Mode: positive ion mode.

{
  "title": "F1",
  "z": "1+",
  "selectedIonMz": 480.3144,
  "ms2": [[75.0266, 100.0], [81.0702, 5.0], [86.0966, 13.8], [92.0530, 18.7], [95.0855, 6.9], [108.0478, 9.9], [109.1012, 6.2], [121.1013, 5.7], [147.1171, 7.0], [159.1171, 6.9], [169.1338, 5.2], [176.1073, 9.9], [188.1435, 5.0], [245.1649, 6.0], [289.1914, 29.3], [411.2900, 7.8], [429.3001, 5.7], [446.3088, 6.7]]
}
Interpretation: C27H46NO4S+; most likely C27H45NO4S as [M+H]+. No structure assigned. This scan alone may not settle the call. Estimated probability 0.77. Retention 4.0 min.
Candidates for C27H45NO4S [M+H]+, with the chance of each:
  CSCCNC(=O)CCC(C)C1CCC2C3C(O)CC4CC(O)CCC4(C)C3CC(=O)C12C (in silico) (5%)
  CSCCNC(=O)CCC(C)C1CCC2C3C(=O)C(O)C4CC(O)CCC4(C)C3CCC12C (in silico) (5%)
  none of these (90%)

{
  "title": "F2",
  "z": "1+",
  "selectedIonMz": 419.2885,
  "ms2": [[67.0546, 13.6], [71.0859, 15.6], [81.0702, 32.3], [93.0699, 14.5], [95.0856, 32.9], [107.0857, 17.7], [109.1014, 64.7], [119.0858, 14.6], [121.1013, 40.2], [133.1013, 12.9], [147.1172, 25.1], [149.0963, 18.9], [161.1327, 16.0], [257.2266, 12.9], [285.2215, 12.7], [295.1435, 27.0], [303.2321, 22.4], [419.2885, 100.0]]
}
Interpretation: Ion formula probably C22H40N2NaO4+. Another ion of the same compound would help confirm this. Estimated probability 0.83. Retention 4.1 min.

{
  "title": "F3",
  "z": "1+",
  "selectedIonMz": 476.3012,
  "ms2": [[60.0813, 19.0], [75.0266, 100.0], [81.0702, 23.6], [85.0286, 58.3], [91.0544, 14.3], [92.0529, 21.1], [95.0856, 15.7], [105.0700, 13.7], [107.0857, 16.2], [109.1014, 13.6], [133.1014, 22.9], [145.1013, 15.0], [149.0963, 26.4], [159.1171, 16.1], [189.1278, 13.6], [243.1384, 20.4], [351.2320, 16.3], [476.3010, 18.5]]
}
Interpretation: Ion formula probably C27H42NO6+. Estimated probability 0.63. Retention 4.1 min.

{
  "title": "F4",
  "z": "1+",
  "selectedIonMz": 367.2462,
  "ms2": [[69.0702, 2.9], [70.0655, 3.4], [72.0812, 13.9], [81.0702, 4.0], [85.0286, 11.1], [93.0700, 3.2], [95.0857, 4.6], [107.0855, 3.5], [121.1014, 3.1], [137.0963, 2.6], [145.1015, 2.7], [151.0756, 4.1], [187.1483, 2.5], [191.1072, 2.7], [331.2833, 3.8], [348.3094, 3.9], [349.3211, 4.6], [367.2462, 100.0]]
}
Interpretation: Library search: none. No confident formula. Small ions: 95.0857 C7H11+, 85.0286 C4H5O2+, 72.0812 C4H10N+. Retention 4.1 min.

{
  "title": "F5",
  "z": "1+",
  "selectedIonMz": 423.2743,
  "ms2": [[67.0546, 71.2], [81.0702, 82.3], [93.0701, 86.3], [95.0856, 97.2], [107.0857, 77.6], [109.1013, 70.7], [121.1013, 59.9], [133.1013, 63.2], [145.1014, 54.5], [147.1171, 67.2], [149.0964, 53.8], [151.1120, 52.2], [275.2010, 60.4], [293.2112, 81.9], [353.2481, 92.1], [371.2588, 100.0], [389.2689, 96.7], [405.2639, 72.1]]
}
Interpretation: The ion is C24H39O6+. This scan alone may not settle the call. Estimated probability 0.95. Retention 4.1 min.

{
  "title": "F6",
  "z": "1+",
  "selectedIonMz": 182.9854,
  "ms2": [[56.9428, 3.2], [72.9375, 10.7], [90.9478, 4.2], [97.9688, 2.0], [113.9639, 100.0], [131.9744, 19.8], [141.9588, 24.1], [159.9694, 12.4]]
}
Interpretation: Likely inorganic or metal-containing ion. Estimated probability 0.80. Retention 4.1 min.

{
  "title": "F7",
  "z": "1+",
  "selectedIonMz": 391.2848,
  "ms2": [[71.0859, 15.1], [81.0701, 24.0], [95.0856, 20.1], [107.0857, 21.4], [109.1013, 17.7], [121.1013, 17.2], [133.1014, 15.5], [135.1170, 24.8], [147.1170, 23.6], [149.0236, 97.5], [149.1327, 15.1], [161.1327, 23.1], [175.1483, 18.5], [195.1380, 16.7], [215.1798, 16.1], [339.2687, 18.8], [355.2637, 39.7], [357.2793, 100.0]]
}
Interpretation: The ion is C24H39O4+. Estimated probability 1.00. Retention 4.1 min.

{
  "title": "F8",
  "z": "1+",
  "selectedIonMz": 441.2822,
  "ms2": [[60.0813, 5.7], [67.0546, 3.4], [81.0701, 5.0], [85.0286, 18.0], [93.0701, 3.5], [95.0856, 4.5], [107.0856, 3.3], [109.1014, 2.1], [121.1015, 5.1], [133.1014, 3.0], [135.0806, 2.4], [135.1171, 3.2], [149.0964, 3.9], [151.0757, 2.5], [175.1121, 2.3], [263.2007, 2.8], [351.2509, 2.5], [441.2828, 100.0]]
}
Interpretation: Ion formula probably C22H42NaO7+. Another ion of the same compound would help confirm this. Estimated probability 0.77. Retention 4.1 min.

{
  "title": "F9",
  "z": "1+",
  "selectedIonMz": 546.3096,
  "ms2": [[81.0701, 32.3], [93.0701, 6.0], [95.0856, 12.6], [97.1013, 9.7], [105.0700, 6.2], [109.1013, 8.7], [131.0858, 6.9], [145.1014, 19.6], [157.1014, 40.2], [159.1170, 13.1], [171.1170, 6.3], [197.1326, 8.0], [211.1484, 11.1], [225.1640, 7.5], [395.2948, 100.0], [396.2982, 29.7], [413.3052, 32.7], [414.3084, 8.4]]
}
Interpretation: C27H48NO8S+; most likely C27H44O8S as [M+NH4]+. No structure assigned. Retention 4.1 min.

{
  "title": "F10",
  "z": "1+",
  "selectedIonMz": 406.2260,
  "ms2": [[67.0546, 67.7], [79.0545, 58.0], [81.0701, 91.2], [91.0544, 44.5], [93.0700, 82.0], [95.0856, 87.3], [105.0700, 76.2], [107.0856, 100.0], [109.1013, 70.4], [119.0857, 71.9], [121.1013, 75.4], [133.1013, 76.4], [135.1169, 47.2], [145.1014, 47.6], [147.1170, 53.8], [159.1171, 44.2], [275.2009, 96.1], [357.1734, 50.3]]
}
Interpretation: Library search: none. Ranked ion formulas (unconfirmed): C19H36NO6S+ (score 0.49, explains 96%); C22H33ClN3O2+ (score 0.14, explains 100%). Small ions: 107.0856 C8H11+, 95.0856 C7H11+, 81.0701 C6H9+. Retention 4.1 min.

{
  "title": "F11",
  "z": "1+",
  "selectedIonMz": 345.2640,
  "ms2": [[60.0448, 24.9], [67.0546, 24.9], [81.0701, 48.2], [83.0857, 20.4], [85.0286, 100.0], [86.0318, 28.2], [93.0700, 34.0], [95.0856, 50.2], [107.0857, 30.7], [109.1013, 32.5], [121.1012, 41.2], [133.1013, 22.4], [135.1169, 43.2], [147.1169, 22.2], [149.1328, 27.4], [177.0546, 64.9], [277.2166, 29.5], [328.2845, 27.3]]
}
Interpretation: C19H37O5+; most likely C19H36O5 as [M+H]+. No structure assigned. Likely class: Fatty Acyls. Estimated probability 0.90. Retention 4.1 min.

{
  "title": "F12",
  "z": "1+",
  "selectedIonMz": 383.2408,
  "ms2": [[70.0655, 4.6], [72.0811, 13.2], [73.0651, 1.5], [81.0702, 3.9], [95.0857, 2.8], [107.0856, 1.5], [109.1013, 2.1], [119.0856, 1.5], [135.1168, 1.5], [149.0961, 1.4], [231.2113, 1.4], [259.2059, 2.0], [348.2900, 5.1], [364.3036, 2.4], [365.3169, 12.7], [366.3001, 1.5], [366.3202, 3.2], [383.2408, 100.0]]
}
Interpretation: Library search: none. No confident formula. Small ions: 81.0702 C6H9+, 72.0811 C4H10N+, 70.0655 C4H8N+. Retention 4.1 min.

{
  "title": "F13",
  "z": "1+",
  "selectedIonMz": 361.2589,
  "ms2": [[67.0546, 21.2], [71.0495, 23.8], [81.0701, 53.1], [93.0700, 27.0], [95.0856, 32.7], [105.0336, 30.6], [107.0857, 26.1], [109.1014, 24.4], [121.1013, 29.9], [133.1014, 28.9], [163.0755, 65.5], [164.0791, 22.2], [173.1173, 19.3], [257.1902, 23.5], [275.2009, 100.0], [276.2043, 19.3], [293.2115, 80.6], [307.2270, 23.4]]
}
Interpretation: A weak lead: FA 18:1;O4 methyl ester, C19H36O6, [M+H]+. Estimated probability 0.58. Retention 4.1 min.

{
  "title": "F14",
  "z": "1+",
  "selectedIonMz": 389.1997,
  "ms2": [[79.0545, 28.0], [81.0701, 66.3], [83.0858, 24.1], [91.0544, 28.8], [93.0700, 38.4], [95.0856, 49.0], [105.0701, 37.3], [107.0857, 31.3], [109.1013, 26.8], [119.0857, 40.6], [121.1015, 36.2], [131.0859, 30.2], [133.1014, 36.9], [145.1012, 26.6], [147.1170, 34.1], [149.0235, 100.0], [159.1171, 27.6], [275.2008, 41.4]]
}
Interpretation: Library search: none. Ranked ion formulas (unconfirmed): C22H30ClN2O2+ (score 0.56, explains 100%). Top candidate: [M+H]+ of C22H29ClN2O2. Small ions: 119.0857 C9H11+, 95.0856 C7H11+, 81.0701 C6H9+. Retention 4.2 min.

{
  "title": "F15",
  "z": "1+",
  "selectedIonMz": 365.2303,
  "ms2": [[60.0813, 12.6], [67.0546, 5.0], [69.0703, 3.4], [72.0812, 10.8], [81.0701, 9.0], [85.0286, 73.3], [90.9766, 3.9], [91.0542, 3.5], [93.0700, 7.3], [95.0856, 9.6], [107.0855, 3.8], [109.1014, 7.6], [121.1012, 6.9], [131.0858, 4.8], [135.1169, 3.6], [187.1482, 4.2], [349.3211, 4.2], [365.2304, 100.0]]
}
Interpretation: Ion formula probably C19H34NaO5+. Another ion of the same compound would help confirm this. Estimated probability 0.52. Retention 4.2 min.

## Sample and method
Organism or sample type: Mus musculus
Instrument: Q Exactive
Study design: Pregnant mouse dams were given ampicillin or PBS either before delivery (antepartum) or after birth (postpartum). Fecal and serum samples from dams and infants were profiled by untargeted LC-MS/MS over time to see how maternal antibiotics change the metabolome.
Material: feces
Method: C18 positive mode DDA Q Exactive
Study: Maternal Infant Mouse Antibiotics
